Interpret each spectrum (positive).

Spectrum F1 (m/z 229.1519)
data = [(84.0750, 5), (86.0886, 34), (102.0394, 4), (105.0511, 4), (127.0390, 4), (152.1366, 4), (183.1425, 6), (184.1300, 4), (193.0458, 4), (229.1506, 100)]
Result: Mass differences fit CH3NO to 184.1300. Elutes at 36 s.

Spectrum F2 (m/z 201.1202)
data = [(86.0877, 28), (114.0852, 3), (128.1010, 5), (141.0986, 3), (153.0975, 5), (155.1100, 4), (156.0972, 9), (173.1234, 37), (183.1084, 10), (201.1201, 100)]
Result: Mass differences fit H2O to 183.1084, CH3NO to 156.0972. Elutes at 37 s.

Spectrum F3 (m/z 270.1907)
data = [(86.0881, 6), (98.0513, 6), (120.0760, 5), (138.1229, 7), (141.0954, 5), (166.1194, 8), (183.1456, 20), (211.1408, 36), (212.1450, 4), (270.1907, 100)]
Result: Best ion formula, uncertain: C12H24N5O2+. This scan alone may not settle the call. Elutes at 42 s.

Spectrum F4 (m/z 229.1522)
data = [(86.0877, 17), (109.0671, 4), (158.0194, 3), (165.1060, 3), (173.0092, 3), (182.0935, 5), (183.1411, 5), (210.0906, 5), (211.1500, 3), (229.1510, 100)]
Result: Not annotated. Elutes at 35 s.

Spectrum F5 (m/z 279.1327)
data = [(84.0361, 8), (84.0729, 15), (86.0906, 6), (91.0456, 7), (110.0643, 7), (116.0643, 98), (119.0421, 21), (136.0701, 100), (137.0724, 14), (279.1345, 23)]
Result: Best ion formula, uncertain: C14H19N2O4+. This scan alone may not settle the call. Much of the strong signal is not assigned to this ion. Elutes at 39 s.

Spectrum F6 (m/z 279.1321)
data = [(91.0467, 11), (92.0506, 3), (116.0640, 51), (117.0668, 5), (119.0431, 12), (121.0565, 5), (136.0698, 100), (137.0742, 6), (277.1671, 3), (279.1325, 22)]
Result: The ion is C14H19N2O4+. This scan alone may not settle the call. Much of the strong signal is not assigned to this ion. Elutes at 37 s.

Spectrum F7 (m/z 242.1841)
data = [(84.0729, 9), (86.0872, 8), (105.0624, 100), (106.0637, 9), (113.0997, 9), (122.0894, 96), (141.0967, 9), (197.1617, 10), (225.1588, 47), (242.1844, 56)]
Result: Best ion formula, uncertain: C12H24N3O2+. This scan alone may not settle the call. Much of the strong signal is not assigned to this ion. Elutes at 35 s.

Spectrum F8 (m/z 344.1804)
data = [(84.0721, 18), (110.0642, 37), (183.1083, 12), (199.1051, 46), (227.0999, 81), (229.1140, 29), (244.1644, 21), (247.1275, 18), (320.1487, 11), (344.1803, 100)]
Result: The ion is C15H26N3O6+. This scan alone may not settle the call. Much of the strong signal is not assigned to this ion. Elutes at 37 s.

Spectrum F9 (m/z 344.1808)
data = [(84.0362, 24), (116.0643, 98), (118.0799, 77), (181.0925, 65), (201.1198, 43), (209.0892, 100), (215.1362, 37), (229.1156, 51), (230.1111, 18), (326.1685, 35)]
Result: The ion is C15H26N3O6+. This scan alone may not settle the call. Much of the strong signal is not assigned to this ion. Elutes at 32 s.

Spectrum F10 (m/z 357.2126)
data = [(86.0881, 5), (130.0436, 10), (147.0712, 19), (183.1448, 9), (211.1413, 18), (227.1002, 4, "C10H15N2O4+"), (244.1267, 100, "C10H18N3O4+"), (245.1293, 10), (357.2130, 39, "C16H29N4O5+ precursor")]
Result: Best ion formula, uncertain: C16H29N4O5+. This spectrum alone may not be enough to confirm it. Elutes at 35 s.

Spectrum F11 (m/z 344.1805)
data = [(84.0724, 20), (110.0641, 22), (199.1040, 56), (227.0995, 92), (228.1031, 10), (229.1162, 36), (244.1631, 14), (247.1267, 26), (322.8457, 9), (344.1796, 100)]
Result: The ion is C15H26N3O6+. This scan alone may not settle the call. Elutes at 38 s.

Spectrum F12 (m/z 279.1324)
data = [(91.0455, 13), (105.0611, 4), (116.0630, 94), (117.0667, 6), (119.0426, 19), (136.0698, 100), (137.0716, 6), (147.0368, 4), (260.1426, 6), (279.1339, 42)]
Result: Best ion formula, uncertain: C14H19N2O4+. This scan alone may not settle the call. Elutes at 36 s.

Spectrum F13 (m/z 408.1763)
data = [(91.0454, 4), (119.0440, 7, "C3H7N2O3+"), (136.0696, 31), (148.0557, 4), (233.1277, 8, "C13H17N2O2+"), (245.1111, 100, "C10H17N2O5+"), (246.1150, 7), (261.1209, 13, "C14H17N2O3+"), (408.1768, 35)]
Result: Likely formula C19H25N3O7 ([M+H]+, ion C19H26N3O7+). This scan alone may not settle the call. Elutes at 42 s.
Candidates for C19H25N3O7 [M+H]+, with the chance of each: 0.15 Tyr-Pro-Glu, NC(Cc1ccc(O)cc1)C(=O)N1CCCC1C(=O)NC(CCC(=O)O)C(=O)O; 0.85 not listed

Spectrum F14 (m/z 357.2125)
data = [(86.0876, 6), (130.0435, 12), (147.0708, 23), (183.1455, 12), (211.1400, 13, "C6H19N4O4+"), (227.0992, 4), (244.1269, 100, "C10H18N3O4+"), (245.1293, 7), (357.2127, 34, "C16H29N4O5+ precursor")]
Result: Best ion formula, uncertain: C16H29N4O5+. This spectrum alone may not be enough to confirm it. Elutes at 35 s.

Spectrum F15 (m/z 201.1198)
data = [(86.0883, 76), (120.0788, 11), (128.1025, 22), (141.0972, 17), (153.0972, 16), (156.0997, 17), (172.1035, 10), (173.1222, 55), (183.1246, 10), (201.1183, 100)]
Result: Mass differences fit C2H4O2 to 141.0972. Elutes at 38 s.

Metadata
Species named by the depositors: Homo sapiens
Mass spectrometer: maXis
Sample metadata: medium: tryptic soy broth; setting: aerobic; extract: SPE, 100% methanol elution; method: C18 reverse phase, positive ESI, maXis Impact HD; strain: Escherichia coli MS 119-7; material: culture supernatant
Title: HMP cultures full set
Accession: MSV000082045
